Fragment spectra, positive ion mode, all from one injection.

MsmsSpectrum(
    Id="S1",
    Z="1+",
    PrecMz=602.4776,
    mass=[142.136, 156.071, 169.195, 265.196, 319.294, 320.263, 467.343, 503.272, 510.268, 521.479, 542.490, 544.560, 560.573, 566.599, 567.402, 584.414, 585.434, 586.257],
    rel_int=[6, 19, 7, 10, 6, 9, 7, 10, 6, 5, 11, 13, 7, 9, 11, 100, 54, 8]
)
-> Best ion formula, uncertain: C37H64NO5+. A better scan would help confirm this. RT = 73.9 min

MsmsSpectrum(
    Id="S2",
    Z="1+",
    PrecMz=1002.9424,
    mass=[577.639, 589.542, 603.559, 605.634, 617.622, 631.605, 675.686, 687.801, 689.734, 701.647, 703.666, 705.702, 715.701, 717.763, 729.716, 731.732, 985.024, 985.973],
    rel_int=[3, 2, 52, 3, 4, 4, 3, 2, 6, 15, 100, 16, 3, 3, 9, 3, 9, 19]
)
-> Best ion formula, uncertain: C64H124NO6+. RT = 73.9 min

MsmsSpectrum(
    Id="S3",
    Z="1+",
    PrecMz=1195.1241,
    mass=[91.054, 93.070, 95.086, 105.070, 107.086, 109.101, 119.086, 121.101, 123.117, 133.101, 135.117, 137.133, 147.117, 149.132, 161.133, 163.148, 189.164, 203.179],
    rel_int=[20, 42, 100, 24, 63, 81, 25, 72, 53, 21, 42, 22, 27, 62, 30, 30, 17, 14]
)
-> Small ions: 163.148 C12H19+, 161.133 C12H17+, 149.132 C11H17+, 147.117 C11H15+, 137.133 C10H17+, 135.117 C10H15+, 133.101 C10H13+, 123.117 C9H15+, 121.101 C9H13+, 119.086 C9H11+, 109.101 C8H13+, 107.086 C8H11+, 105.070 C8H9+, 95.086 C7H11+, 93.070 C7H9+, 91.054 C7H7+. Often a marker: 91.054 (benzyl or tropylium); isomers are possible. RT = 73.9 min

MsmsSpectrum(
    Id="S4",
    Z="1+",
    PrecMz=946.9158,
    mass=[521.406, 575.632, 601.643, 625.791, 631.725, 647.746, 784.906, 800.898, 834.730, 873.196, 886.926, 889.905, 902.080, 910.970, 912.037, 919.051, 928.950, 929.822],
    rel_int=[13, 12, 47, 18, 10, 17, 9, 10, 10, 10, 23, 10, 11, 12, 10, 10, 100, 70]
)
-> Best ion formula, uncertain: C61H120NO5+. A better scan would help confirm this. RT = 74.0 min

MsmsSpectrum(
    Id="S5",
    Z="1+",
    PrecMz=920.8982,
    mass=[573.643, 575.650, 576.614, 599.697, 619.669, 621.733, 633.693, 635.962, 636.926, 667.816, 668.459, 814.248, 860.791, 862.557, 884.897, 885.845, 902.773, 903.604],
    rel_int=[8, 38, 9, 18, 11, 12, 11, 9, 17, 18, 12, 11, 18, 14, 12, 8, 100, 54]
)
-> Best ion formula, uncertain: C59H118NO5+. A better scan would help confirm this. RT = 74.1 min

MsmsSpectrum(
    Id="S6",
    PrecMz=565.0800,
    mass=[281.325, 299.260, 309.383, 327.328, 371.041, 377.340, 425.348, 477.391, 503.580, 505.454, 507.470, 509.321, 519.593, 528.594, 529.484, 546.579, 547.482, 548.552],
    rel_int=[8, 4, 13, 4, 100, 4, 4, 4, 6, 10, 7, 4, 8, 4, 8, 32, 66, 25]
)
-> Best ion formula, uncertain: C16H27N2O16P2+. A better scan would help confirm this. RT = 74.1 min

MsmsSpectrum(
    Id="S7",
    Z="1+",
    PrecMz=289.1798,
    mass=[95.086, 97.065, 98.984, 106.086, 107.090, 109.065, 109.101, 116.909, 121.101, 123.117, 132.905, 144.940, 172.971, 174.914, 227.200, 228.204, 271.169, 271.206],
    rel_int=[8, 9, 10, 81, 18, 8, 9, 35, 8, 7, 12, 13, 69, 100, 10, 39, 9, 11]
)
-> Best ion formula, uncertain: C18H25O3+. A better scan would help confirm this. Some main peaks are unassigned, so the spectrum may be mixed. RT = 74.1 min

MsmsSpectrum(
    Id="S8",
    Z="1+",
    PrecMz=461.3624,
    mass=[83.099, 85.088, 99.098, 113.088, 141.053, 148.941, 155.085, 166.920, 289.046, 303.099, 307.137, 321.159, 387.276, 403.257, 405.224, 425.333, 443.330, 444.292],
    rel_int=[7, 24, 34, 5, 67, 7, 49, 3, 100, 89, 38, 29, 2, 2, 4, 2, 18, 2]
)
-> Ion formula C29H49O4+; adduct and structure open. A better scan would help confirm this. Some main peaks are unassigned, so the spectrum may be mixed. RT = 74.2 min

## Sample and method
Source: Mus musculus
Acquired on: LTQ Orbitrap Velos
Study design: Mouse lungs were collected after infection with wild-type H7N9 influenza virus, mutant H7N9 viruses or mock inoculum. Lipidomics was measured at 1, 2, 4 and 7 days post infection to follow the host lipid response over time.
Sample metadata: material: lung; time: 7 days; method: lipidomics LC-MS/MS positive mode, LTQ Orbitrap Velos
Project: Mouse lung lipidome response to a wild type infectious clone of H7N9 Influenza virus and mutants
Tags: omics, lipidomics, H7N9
Repository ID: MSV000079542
